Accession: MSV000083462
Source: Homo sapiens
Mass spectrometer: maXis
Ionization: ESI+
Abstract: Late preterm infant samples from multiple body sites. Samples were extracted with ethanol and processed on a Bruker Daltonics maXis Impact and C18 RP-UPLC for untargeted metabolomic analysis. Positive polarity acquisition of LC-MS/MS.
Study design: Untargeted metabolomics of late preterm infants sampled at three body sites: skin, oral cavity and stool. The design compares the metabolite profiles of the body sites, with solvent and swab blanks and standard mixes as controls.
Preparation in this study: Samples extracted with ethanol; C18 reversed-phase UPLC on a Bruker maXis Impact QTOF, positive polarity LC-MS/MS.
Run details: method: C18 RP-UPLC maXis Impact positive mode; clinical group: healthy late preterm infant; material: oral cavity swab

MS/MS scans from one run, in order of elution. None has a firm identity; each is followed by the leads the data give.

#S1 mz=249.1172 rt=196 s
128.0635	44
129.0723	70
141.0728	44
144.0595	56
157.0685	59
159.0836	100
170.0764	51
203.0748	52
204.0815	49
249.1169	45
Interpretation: Mass differences fit C2H6O to 203.0748. Formula candidates: C11H21O4S+, score 0.66; C12H17N4S+, score 0.12. Top candidate: [M+H]+ of C11H20O4S. Under C11H21O4S+: fragment formulas: 203.0748 C9H15O3S+, 159.0836 C8H15OS+, 157.0685 C8H13OS+, 141.0728 C8H13S+, 129.0723 C7H13S+.

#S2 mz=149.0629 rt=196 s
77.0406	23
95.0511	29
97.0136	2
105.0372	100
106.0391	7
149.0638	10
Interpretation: Formula candidates: C6H13O2S+, score 0.53. Under C6H13O2S+: peaks explained: 105.0372 C4H9OS+, 95.0511 C6H7O+.

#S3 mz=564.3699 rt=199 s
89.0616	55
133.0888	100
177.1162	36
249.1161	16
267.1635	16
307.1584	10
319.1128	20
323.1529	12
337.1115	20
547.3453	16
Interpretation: Best ion formula, uncertain: C28H54NO10+. This spectrum alone may not be enough to confirm it.
Assigned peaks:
89.0616 C4H9O2+
337.1115 C13H21O10+
547.3453 C28H51O10+ (NH3 lost)

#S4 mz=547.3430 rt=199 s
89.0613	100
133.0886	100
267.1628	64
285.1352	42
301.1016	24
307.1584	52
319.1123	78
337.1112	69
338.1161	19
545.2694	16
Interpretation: Small ions: 89.0613 C4H9O2+.

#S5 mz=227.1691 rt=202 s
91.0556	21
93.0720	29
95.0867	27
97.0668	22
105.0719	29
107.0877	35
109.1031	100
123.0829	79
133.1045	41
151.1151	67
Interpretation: No annotation.

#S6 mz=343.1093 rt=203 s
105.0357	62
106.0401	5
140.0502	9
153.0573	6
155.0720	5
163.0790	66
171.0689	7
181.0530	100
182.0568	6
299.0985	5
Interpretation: Formula candidates: C18H16FN2O4+, score 0.75. Top candidate: [M+H]+ of C18H15FN2O4.

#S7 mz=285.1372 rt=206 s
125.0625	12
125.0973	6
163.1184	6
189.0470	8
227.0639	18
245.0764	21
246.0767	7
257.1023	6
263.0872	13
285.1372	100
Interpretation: Unassigned.

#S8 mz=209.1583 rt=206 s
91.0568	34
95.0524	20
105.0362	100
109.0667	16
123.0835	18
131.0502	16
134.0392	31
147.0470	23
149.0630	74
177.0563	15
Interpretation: No confident match or formula.

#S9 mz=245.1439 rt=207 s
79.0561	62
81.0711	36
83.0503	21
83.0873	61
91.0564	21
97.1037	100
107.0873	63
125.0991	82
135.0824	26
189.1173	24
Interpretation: Small ions: 107.0873 C8H11+, 83.0873 C6H11+, 81.0711 C6H9+, 79.0561 C6H7+.

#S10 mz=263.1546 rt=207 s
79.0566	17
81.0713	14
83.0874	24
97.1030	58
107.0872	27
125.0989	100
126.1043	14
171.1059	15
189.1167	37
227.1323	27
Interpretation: Mass differences fit 2 H2O to 227.1323. Small ions: 107.0872 C8H11+, 97.1030 C7H13+, 83.0874 C6H11+, 81.0713 C6H9+.

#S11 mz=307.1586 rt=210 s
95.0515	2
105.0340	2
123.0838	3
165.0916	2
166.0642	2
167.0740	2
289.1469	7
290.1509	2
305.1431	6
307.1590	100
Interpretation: Mass differences fit H2O to 289.1469.

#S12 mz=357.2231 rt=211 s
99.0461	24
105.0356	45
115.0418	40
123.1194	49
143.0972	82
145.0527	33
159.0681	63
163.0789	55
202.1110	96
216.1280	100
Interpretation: Reads as magnesium adduct ion (MgC17H34N2O2Cl+).

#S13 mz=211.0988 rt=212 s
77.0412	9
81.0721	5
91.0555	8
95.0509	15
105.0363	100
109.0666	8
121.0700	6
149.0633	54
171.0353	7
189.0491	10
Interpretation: Composition C11H15O4+; not identified further. This scan alone may not settle the call. Much of the strong signal is not assigned to this ion.

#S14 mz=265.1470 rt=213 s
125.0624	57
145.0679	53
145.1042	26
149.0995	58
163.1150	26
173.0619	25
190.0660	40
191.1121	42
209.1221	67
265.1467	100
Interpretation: Unassigned.

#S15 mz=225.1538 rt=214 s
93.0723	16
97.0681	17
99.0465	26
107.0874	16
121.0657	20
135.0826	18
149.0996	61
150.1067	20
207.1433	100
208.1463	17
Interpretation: Mass differences fit H2O to 207.1433.

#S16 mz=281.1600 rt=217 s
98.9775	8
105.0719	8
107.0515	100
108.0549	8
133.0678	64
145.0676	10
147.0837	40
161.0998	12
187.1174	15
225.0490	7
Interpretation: Formula candidates: C16H25O2S+, score 0.22.

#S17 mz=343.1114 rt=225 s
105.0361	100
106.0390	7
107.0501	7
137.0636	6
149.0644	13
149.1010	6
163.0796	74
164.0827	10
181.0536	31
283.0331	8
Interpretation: Formula candidates: C18H19N2O3S+, score 0.52. Top candidate: [M+H]+ of C18H18N2O3S. Under C18H19N2O3S+: main product ions: 149.0644 C6H13O2S+, 107.0501 C7H7O+, 105.0361 C4H9OS+.

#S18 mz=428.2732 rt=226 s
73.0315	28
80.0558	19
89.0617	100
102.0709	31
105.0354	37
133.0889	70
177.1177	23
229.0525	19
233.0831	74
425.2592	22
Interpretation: Small ions: 89.0617 C4H9O2+.

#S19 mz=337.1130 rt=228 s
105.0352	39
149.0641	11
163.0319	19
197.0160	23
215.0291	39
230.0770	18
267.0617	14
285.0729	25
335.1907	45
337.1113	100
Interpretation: Unassigned.

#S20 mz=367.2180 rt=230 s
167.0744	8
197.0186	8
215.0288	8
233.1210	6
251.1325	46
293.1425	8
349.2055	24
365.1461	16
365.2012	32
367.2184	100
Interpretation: Mass differences fit H2O to 349.2055. Formula candidates: C16H36N2O3PS+, score 0.19; C18H31N4O2S+, score 0.14.

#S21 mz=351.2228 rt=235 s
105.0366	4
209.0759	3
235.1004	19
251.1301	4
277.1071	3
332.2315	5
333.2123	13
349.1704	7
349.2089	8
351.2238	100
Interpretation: Mass differences fit H2O to 333.2123.

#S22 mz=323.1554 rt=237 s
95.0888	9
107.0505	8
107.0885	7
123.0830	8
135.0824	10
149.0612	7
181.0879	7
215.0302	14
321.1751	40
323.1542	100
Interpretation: Unassigned.

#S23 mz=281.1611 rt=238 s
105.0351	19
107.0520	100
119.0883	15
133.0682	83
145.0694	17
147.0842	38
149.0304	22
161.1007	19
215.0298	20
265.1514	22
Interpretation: No annotation.

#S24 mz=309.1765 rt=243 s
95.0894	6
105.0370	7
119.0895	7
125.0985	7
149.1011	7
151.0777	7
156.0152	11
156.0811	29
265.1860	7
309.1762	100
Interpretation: Mass differences fit CO2 to 265.1860.

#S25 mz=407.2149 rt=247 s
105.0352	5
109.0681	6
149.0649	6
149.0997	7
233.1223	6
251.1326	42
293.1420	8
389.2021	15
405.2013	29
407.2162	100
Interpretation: Mass differences fit H2O to 389.2021. Formula candidates: C22H29F2N2O3+, score 0.86. Top candidate: [M+H]+ of C22H28F2N2O3.

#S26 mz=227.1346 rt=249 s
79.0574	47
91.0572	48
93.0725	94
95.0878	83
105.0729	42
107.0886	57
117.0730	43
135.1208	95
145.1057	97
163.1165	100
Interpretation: No confident match or formula.

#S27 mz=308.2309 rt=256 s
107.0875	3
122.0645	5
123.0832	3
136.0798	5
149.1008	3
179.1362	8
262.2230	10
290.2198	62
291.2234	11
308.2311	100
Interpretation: Mass differences fit H2O to 290.2198, CH2O2 to 262.2230. Formula candidates: C17H30N3O2+, score 0.32.

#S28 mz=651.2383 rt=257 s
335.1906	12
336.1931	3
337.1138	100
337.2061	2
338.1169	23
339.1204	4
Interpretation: Best ion formula, uncertain: C34H36N4NaO8+.

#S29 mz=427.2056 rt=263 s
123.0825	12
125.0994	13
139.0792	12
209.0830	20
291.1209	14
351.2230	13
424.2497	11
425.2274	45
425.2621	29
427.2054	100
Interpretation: Small ions: 123.0825 C8H11O+.

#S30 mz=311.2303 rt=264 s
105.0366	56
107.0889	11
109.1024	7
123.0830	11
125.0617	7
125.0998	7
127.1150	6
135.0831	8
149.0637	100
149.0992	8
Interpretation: Small ions: 109.1024 C8H13+.
